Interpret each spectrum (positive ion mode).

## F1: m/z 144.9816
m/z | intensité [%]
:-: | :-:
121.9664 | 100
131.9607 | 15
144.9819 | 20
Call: Reads as inorganic or metal-containing ion. Eluted at 469 s.

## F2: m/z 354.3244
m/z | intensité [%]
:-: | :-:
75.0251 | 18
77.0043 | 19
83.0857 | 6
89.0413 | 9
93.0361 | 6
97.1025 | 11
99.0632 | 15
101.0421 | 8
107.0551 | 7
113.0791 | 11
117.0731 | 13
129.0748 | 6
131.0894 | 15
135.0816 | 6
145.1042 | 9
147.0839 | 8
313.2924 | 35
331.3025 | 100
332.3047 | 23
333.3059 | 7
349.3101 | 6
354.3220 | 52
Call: Fragments with one fitting formula: 83.0857 C6H11+. Formula: undetermined. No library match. Eluted at 470 s.

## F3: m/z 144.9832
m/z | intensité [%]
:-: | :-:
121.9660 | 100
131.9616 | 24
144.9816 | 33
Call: Reads as inorganic or metal-containing ion. Eluted at 470 s.

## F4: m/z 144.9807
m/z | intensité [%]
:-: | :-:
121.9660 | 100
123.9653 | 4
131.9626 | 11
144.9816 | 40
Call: Reads as inorganic or metal-containing ion. Eluted at 472 s.

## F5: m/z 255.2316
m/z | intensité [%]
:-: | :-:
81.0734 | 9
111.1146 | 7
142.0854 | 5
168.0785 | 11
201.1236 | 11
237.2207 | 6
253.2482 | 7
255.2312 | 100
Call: Likely formula C16H30O2 ([M+H]+, ion C16H31O2+). Eluted at 473 s.

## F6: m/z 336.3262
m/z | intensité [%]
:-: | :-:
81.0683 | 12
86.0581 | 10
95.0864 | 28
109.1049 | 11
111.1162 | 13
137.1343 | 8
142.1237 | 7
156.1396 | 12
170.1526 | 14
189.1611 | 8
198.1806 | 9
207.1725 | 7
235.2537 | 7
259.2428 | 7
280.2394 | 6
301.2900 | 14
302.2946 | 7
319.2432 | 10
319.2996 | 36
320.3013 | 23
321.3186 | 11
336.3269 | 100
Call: The ion is C22H42NO+. This scan alone may not settle the call. Eluted at 474 s.

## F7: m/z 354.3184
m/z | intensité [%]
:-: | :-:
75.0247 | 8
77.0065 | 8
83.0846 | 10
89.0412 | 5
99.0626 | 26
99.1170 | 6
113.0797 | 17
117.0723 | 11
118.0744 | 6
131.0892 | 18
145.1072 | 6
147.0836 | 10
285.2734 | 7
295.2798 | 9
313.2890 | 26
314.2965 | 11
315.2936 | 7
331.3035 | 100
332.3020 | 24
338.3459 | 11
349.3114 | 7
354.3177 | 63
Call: Fragments with one fitting formula: 145.1072 C5H13N4O+, 99.1170 C7H15+, 83.0846 C6H11+. Formula: undetermined. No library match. Eluted at 474 s.

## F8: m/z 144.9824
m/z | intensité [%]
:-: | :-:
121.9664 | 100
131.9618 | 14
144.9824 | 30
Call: Reads as inorganic or metal-containing ion. Eluted at 475 s.

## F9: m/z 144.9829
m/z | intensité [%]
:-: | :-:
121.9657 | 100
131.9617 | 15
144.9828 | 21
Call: Reads as inorganic or metal-containing ion. Eluted at 476 s.

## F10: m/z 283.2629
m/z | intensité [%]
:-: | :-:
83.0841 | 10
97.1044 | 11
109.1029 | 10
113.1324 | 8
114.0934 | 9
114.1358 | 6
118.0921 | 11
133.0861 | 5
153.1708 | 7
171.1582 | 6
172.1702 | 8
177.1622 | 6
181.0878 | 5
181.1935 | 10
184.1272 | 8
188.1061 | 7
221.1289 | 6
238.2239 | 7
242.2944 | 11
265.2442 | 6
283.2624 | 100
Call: Likely formula C18H34O2 ([M+H]+, ion C18H35O2+). Eluted at 477 s.

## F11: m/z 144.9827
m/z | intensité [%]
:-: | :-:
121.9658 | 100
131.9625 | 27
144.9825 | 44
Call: Reads as inorganic or metal-containing ion. Eluted at 478 s.

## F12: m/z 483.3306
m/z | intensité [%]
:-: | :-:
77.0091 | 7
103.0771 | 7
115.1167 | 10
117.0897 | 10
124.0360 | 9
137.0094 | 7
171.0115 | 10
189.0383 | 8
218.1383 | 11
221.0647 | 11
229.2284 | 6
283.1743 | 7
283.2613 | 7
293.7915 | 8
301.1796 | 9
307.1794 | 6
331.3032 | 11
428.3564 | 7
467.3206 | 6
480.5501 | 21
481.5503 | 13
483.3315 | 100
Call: Best ion formula, uncertain: C25H48NaO7+. This ion alone may not settle the call. Eluted at 479 s.

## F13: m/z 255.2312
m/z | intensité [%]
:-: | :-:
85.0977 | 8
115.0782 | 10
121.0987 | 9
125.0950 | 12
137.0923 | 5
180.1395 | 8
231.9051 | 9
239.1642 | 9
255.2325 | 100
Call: Likely formula C16H30O2 ([M+H]+, ion C16H31O2+). Eluted at 480 s.

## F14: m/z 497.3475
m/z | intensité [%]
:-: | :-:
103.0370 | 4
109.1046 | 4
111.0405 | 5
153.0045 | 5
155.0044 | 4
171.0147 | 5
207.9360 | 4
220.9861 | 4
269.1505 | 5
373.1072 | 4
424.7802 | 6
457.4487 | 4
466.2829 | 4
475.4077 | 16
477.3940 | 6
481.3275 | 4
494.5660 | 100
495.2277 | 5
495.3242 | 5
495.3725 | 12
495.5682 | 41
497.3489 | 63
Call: Best ion formula, uncertain: C28H49O7+. This scan alone may not settle the call. Some main peaks are unassigned, so the spectrum may be mixed. Eluted at 481 s.

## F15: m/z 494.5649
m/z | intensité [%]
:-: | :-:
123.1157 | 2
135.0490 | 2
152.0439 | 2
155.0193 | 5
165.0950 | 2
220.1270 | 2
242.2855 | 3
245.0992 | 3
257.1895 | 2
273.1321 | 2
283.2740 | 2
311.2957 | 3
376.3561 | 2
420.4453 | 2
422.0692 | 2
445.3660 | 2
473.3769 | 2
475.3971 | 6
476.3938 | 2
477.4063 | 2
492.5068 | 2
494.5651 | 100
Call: Best ion formula, uncertain: C34H72N+. Eluted at 482 s.

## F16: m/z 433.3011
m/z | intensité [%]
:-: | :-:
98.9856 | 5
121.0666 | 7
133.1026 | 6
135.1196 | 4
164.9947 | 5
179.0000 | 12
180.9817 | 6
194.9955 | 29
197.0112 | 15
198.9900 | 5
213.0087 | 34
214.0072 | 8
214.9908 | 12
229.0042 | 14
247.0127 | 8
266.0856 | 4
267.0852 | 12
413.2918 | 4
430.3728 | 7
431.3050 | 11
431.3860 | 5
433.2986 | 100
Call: Formula: undetermined. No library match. Eluted at 483 s.

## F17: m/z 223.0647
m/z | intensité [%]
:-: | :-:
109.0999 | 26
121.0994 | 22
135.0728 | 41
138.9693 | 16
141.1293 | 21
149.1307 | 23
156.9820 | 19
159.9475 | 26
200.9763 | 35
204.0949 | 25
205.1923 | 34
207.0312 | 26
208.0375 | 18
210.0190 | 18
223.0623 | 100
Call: Best ion formula, uncertain: C9H19S3+. This scan alone may not settle the call. Some main peaks are unassigned, so the spectrum may be mixed. Eluted at 485 s.

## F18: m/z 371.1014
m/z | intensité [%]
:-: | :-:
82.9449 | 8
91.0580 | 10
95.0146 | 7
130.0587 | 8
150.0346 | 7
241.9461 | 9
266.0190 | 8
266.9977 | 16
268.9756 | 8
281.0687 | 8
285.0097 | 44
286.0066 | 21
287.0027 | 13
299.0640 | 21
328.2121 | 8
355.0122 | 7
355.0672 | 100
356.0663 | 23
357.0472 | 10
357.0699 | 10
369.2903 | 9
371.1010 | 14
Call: Reads as siloxane background ion. Eluted at 486 s.

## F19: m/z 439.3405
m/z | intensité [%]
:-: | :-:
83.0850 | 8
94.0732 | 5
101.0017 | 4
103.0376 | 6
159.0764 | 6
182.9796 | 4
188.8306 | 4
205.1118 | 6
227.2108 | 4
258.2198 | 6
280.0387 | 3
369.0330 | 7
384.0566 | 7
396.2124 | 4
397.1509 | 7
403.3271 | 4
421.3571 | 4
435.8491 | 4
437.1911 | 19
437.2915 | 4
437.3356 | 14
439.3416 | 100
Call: Best ion formula, uncertain: C24H48NaO5+. This ion alone may not settle the call. Eluted at 489 s.

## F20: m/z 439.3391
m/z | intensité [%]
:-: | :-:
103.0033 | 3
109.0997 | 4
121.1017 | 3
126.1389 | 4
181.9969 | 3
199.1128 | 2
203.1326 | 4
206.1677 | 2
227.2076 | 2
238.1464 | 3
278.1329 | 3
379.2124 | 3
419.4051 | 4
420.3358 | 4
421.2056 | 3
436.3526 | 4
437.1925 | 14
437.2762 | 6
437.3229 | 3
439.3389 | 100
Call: The ion is C24H48NaO5+. This ion alone may not settle the call. Eluted at 490 s.

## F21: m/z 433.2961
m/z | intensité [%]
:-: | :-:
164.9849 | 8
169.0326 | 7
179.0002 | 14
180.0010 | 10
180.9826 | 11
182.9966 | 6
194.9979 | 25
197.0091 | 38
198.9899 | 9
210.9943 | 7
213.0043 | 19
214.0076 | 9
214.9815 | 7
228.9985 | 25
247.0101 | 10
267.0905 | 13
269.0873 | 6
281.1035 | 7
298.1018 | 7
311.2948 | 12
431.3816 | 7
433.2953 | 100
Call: Formula: undetermined. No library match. Eluted at 491 s.

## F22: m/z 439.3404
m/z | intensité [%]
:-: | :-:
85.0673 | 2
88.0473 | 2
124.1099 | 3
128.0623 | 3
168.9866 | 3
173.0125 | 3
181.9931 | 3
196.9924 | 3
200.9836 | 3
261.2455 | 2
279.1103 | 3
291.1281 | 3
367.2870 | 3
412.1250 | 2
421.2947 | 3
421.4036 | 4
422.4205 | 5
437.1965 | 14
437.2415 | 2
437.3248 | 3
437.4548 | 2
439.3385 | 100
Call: Best ion formula, uncertain: C24H48NaO5+. This ion alone may not settle the call. Eluted at 492 s.

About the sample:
MS platform: maXis
Study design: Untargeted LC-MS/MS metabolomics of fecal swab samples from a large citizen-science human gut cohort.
This injection: run type: blank
Study: AmericanGut3K dataset
